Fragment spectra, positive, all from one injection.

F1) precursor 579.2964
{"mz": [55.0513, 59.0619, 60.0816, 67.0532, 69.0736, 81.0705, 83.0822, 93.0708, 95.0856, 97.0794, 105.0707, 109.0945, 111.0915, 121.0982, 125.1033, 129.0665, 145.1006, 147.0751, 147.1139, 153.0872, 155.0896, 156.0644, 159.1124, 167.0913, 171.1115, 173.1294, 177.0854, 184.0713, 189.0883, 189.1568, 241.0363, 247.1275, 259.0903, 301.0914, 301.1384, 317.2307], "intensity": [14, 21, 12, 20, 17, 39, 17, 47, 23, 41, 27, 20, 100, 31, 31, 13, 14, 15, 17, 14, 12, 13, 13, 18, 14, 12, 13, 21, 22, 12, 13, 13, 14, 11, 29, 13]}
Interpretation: Fragments with one fitting formula: 147.0751 C5H11N2O3+, 145.1006 C11H13+, 111.0915 C6H11N2+, 95.0856 C7H11+, 81.0705 C6H9+, 60.0816 C3H10N+. Observed at 37.4 min.

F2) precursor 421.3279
{"mz": [55.0545, 57.0703, 69.0709, 71.0861, 79.0519, 81.0681, 83.0863, 85.1015, 95.0858, 97.0752, 97.0963, 105.0681, 107.0847, 109.1012, 111.1158, 121.1007, 123.1119, 125.0970, 135.0837, 137.1322, 147.0795, 151.0730, 163.0804, 165.0904, 171.1148, 177.0899, 179.1044, 181.0838, 189.0876, 191.1042, 199.1449, 203.1061, 217.1184, 219.1332, 231.1319, 245.1511], "intensity": [16, 83, 73, 40, 10, 16, 100, 20, 23, 74, 75, 14, 15, 17, 35, 23, 15, 11, 13, 13, 11, 26, 28, 34, 14, 30, 12, 16, 10, 12, 12, 11, 17, 10, 11, 18], "ann": ["C4H7+", "C4H9+", "", "C5H11+", "", "", "C6H11+", "C6H13+", "C7H11+", "", "", "", "C8H11+", "C8H13+", "C8H15+", "C9H13+", "", "", "", "C10H17+", "C10H11O+", "", "", "C10H13O2+", "C13H15+", "C11H13O2+", "C11H15O2+", "C10H13O3+", "", "C12H15O2+", "", "C13H15O2+", "", "", "", ""]}
Interpretation: Ion C26H45O4+, likely [M+H]+ of C26H44O4; structure open. A better scan would help confirm this. Estimated probability 0.81. Observed at 37.5 min.

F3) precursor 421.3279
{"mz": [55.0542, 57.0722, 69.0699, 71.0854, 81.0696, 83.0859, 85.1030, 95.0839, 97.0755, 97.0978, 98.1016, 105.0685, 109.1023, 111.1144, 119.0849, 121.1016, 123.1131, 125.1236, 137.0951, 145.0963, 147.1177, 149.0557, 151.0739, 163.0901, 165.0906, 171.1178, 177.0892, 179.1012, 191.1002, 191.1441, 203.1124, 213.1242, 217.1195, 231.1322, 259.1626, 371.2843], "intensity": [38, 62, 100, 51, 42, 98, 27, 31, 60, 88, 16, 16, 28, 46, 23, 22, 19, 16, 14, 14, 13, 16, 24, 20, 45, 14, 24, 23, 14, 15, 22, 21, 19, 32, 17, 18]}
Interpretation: The ion is C26H45O4+. A better scan would help confirm this. Observed at 37.5 min.

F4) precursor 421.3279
{"mz": [55.0545, 57.0711, 69.0697, 70.0710, 71.0852, 81.0706, 83.0843, 85.0997, 93.0672, 95.0843, 97.0757, 97.0990, 105.0689, 107.0849, 109.0998, 111.0842, 111.1161, 119.0862, 121.1003, 123.1155, 131.0881, 133.0966, 135.1160, 145.1010, 147.0782, 149.0598, 149.0900, 151.0731, 157.0939, 163.0758, 165.0914, 175.0757, 175.1138, 177.0879, 203.1165, 215.1464], "intensity": [81, 94, 100, 15, 39, 34, 76, 18, 14, 34, 64, 49, 26, 33, 29, 16, 14, 23, 18, 12, 13, 14, 13, 20, 12, 21, 13, 13, 21, 21, 29, 22, 18, 20, 12, 12], "ann": ["C4H7+", "", "C5H9+", "", "C5H11+", "C6H9+", "C6H11+", "C6H13+", "", "C7H11+", "", "", "C8H9+", "C8H11+", "C8H13+", "", "C8H15+", "C9H11+", "C9H13+", "C9H15+", "", "", "C10H15+", "C11H13+", "", "C9H9O2+", "", "", "", "C10H11O2+", "C10H13O2+", "C11H11O2+", "", "", "", ""]}
Interpretation: Ion C26H45O4+, likely [M+H]+ of C26H44O4; structure open. Estimated probability 0.86. Observed at 37.5 min.

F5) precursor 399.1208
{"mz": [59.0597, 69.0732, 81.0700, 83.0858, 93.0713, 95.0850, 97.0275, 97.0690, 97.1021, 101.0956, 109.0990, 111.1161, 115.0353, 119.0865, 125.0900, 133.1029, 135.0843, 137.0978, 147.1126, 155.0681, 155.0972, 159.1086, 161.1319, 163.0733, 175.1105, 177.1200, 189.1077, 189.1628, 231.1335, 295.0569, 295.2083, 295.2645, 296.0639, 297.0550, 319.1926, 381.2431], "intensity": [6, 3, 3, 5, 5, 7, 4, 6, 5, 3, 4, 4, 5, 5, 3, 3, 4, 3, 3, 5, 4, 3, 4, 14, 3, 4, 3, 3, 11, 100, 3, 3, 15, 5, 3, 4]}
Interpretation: Fragments with one fitting formula: 95.0850 C7H11+, 83.0858 C6H11+, 59.0597 C2H7N2+. Observed at 37.5 min.

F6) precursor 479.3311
{"mz": [81.0681, 93.0638, 95.0828, 97.0740, 97.0956, 99.0441, 105.0670, 107.0889, 109.1037, 111.0924, 121.1014, 125.1055, 131.0820, 135.1141, 145.1003, 147.1147, 149.1261, 151.1090, 187.1063, 187.1414, 231.1403, 295.1955, 349.2156, 377.1847, 429.2991, 429.3715, 430.2974, 447.3078, 447.4122, 448.3151, 448.3890, 461.3206, 461.4196, 462.3227, 463.3114, 479.3311], "intensity": [2, 1, 1, 2, 2, 1, 1, 1, 3, 3, 1, 10, 1, 1, 1, 2, 1, 1, 1, 1, 1, 1, 1, 1, 5, 1, 2, 21, 2, 5, 1, 15, 2, 3, 2, 100], "ann": ["", "", "", "", "", "C5H7O2+", "", "", "", "", "C9H13+", "", "", "", "C11H13+", "", "", "C8H16NaO+", "", "", "", "", "", "", "", "", "", "C25H44NaO5+ (loss of CH4O)", "", "", "", "C26H46NaO5+ (loss of H2O)", "", "", "", "precursor"]}
Interpretation: Ion formula probably C26H48NaO6+. Estimated probability 0.79. Observed at 37.5 min.

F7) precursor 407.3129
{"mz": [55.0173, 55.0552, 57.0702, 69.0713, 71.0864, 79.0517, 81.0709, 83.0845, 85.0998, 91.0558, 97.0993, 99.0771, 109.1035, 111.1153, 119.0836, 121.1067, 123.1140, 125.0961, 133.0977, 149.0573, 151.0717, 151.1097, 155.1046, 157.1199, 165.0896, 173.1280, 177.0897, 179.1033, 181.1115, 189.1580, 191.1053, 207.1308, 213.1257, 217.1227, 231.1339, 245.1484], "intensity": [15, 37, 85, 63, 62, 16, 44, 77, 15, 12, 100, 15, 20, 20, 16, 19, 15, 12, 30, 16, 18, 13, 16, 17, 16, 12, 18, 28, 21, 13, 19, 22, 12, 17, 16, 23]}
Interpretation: Ion formula probably C25H43O4+. A better scan would help confirm this. Observed at 37.5 min.

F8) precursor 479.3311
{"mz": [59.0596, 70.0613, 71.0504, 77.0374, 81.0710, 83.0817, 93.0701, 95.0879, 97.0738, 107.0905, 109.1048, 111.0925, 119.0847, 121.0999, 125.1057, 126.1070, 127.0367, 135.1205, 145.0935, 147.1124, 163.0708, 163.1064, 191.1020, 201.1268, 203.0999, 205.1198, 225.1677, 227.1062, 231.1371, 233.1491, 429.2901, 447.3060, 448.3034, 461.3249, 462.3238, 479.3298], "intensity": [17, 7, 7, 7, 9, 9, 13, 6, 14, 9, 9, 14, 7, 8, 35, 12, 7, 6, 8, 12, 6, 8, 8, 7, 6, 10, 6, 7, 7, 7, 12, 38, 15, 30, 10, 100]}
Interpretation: Ion formula probably C26H48NaO6+. A better scan would help confirm this. Observed at 37.5 min.

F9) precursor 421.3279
{"mz": [55.0549, 57.0718, 67.0541, 69.0704, 71.0843, 79.0541, 81.0695, 82.0360, 83.0442, 83.0853, 85.0630, 91.0524, 93.0704, 95.0855, 97.0767, 105.0685, 107.0848, 109.0616, 109.0987, 111.0799, 119.0845, 121.0990, 131.0854, 135.0770, 135.1121, 145.0987, 149.0952, 157.1003, 159.1074, 161.0872, 163.0753, 165.0875, 171.1141, 177.0901, 185.1307, 227.1409], "intensity": [83, 49, 11, 100, 9, 16, 53, 9, 10, 31, 8, 21, 21, 22, 56, 21, 28, 12, 20, 7, 26, 27, 9, 17, 7, 12, 10, 11, 8, 10, 12, 9, 7, 11, 12, 9], "ann": ["C4H7+", "", "C5H7+", "C5H9+", "C5H11+", "C6H7+", "C6H9+", "", "", "C6H11+", "", "", "C7H9+", "C7H11+", "", "C8H9+", "C8H11+", "", "", "C7H11O+", "C9H11+", "", "C10H11+", "", "", "", "C10H13O+", "C12H13+", "", "", "C10H11O2+", "", "", "C11H13O2+", "C14H17+", "C16H19O+"]}
Interpretation: Ion C26H45O4+, likely [M+H]+ of C26H44O4; structure open. Estimated probability 0.85. Observed at 37.5 min.

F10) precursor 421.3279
{"mz": [55.0550, 57.0705, 67.0547, 69.0289, 69.0697, 71.0857, 77.0373, 79.0550, 81.0698, 83.0845, 91.0525, 93.0712, 95.0833, 97.0753, 105.0686, 107.0836, 109.0988, 119.0837, 121.0616, 121.0963, 131.0832, 133.0969, 135.0784, 143.0819, 145.0985, 149.0579, 149.0890, 157.0987, 159.1134, 165.0871, 171.1112, 173.1329, 175.0741, 177.0856, 185.1369, 217.1571], "intensity": [66, 47, 20, 8, 100, 28, 10, 16, 29, 67, 14, 14, 38, 33, 27, 21, 16, 27, 31, 18, 16, 11, 9, 11, 12, 8, 11, 10, 9, 12, 11, 8, 17, 11, 8, 11], "ann": ["C4H7+", "C4H9+", "C5H7+", "", "C5H9+", "C5H11+", "C6H5+", "C6H7+", "C6H9+", "C6H11+", "C7H7+", "", "", "", "C8H9+", "", "", "C9H11+", "", "", "", "", "", "", "", "C9H9O2+", "", "", "", "", "", "C13H17+", "C11H11O2+", "", "", "C15H21O+"]}
Interpretation: Ion C26H45O4+, likely [M+H]+ of C26H44O4; structure open. Estimated probability 0.85. Observed at 37.5 min.

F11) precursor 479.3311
{"mz": [55.0556, 57.0682, 59.0614, 67.0546, 69.0694, 70.0627, 81.0691, 83.0514, 83.0831, 91.0542, 93.0669, 95.0869, 97.0773, 105.0692, 107.0844, 109.0993, 110.0606, 111.0860, 117.0641, 121.1017, 123.0748, 125.1062, 131.0826, 133.0978, 145.0988, 147.1157, 149.0990, 153.0811, 155.0935, 156.0917, 158.0996, 159.1161, 171.1136, 187.1093, 187.1441, 213.1270], "intensity": [47, 24, 25, 35, 55, 20, 44, 27, 22, 42, 43, 47, 42, 33, 76, 23, 24, 40, 41, 27, 19, 100, 26, 25, 32, 31, 32, 20, 19, 20, 24, 29, 19, 23, 31, 26], "ann": ["", "", "", "C5H7+", "C5H9+", "", "C6H9+", "", "", "C7H7+", "", "", "", "C8H9+", "C8H11+", "", "", "", "", "C9H13+", "", "", "", "", "", "C11H15+", "", "", "", "C12H12+•", "", "C12H15+", "", "C11H16NaO+", "", "C15H17O+"]}
Interpretation: Ion formula probably C26H48NaO6+. A better scan would help confirm this. Estimated probability 0.77. Observed at 37.5 min.

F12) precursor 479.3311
{"mz": [59.0590, 81.0679, 85.0609, 93.0699, 95.0463, 97.0741, 97.0943, 107.0840, 109.0990, 111.0883, 113.0900, 125.1060, 135.1137, 151.1039, 162.0665, 177.1204, 199.0662, 221.1589, 227.1088, 231.1354, 233.1409, 247.1388, 259.1427, 349.2262, 429.2888, 430.2986, 431.2912, 447.2191, 447.3089, 448.3161, 449.3074, 461.3232, 461.4394, 462.3247, 463.3351, 479.3315], "intensity": [2, 1, 1, 2, 1, 2, 1, 1, 2, 2, 1, 3, 2, 1, 1, 1, 1, 2, 2, 2, 1, 1, 1, 1, 8, 2, 1, 1, 15, 5, 2, 15, 1, 2, 1, 100], "ann": ["", "", "", "C7H9+", "C4H8NaO+", "", "", "C8H11+", "", "", "", "", "", "", "", "", "", "", "", "", "", "", "", "", "", "", "", "", "C25H44NaO5+ (loss of CH4O)", "", "", "C26H46NaO5+ (loss of H2O)", "", "", "", "precursor"]}
Interpretation: Ion formula probably C26H48NaO6+. Estimated probability 0.66. Observed at 37.6 min.

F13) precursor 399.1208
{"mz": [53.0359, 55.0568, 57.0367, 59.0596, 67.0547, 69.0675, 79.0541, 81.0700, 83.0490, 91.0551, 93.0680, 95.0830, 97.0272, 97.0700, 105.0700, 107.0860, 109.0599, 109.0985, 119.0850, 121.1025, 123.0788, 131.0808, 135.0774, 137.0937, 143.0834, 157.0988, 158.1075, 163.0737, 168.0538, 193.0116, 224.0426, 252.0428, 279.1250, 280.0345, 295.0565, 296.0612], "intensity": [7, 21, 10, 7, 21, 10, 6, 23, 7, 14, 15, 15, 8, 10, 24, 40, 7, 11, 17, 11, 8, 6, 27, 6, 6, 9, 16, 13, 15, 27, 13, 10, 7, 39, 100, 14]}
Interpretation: Fragments with one fitting formula: 119.0850 C9H11+, 107.0860 C8H11+, 105.0700 C8H9+, 81.0700 C6H9+, 79.0541 C6H7+, 67.0547 C5H7+, 59.0596 C2H7N2+. Observed at 37.6 min.

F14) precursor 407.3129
{"mz": [55.0543, 57.0703, 67.0540, 69.0699, 71.0860, 77.0399, 79.0538, 81.0702, 82.0721, 83.0850, 91.0538, 93.0689, 95.0845, 97.0719, 97.1031, 105.0689, 107.0861, 109.0987, 117.0669, 119.0845, 121.0997, 131.0848, 133.0978, 135.0774, 136.0758, 137.0565, 143.0812, 147.0766, 155.1046, 159.1145, 161.0895, 165.0900, 171.1189, 177.0894, 179.0970, 189.0830], "intensity": [99, 73, 44, 100, 23, 12, 35, 38, 14, 65, 39, 18, 35, 24, 17, 15, 32, 33, 16, 36, 19, 21, 42, 17, 11, 13, 17, 20, 14, 14, 16, 18, 14, 15, 14, 15], "ann": ["C4H7+", "C4H9+", "C5H7+", "C5H9+", "C5H11+", "", "C6H7+", "C6H9+", "", "C6H11+", "C7H7+", "C7H9+", "C7H11+", "", "", "C8H9+", "C8H11+", "", "", "C9H11+", "C9H13+", "C10H11+", "", "", "", "", "", "", "C9H15O2+", "", "", "C10H13O2+", "", "C11H13O2+", "", ""]}
Interpretation: Ion C25H43O4+, likely [M+H]+ of C25H42O4; structure open. Estimated probability 0.83. Observed at 37.5 min.

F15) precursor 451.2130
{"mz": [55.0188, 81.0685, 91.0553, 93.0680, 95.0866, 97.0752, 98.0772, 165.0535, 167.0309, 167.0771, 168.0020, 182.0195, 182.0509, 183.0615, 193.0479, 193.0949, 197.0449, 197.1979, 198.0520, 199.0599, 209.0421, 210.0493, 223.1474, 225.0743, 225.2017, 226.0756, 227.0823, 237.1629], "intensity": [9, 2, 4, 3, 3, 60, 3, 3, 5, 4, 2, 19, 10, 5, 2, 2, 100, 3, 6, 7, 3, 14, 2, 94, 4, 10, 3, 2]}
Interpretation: Fragments with one fitting formula: 97.0752 C5H9N2+, 55.0188 C3H3O+. Observed at 37.5 min.

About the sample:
Organism or sample type: Sarcandra hainanensis
Mass spectrometer: 6520B Q-TOF LC/MS
Study design: UPLC-MS/MS profiling of a Sarcandra hainanensis plant extract to discover lindenane sesquiterpenoids. Runs differ only by the precursor m/z range acquired; there is no comparison between experimental groups.
Sample metadata: material: plant extract
Project: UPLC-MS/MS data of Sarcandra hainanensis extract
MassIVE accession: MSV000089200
